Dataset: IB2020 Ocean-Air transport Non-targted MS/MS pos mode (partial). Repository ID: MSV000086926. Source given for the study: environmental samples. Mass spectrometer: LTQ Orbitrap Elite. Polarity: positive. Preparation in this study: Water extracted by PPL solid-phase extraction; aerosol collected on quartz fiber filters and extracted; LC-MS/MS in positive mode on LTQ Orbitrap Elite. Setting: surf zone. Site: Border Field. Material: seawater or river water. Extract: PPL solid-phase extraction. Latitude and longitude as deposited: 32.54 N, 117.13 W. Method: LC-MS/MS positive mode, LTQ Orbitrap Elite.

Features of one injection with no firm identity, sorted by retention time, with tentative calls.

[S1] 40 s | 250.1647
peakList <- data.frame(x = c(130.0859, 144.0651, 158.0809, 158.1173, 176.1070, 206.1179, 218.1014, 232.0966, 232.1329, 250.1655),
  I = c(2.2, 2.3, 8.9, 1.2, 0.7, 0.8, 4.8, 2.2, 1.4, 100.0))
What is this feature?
Ion formula probably C11H24NO5+. Another ion of the same compound would help confirm this.

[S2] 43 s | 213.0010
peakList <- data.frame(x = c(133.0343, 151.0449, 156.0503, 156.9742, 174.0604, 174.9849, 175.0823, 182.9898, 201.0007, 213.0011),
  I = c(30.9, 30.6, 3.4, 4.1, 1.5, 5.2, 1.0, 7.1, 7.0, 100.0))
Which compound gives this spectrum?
Mass differences fit CH2O to 182.9898, HPO3 to 133.0343.

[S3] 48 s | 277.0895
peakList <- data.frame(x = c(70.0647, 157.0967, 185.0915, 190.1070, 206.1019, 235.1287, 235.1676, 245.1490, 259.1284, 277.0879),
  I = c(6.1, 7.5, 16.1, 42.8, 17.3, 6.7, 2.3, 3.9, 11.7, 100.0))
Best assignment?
Small ions: 157.0967 C7H13N2O2+, 70.0647 C4H8N+.
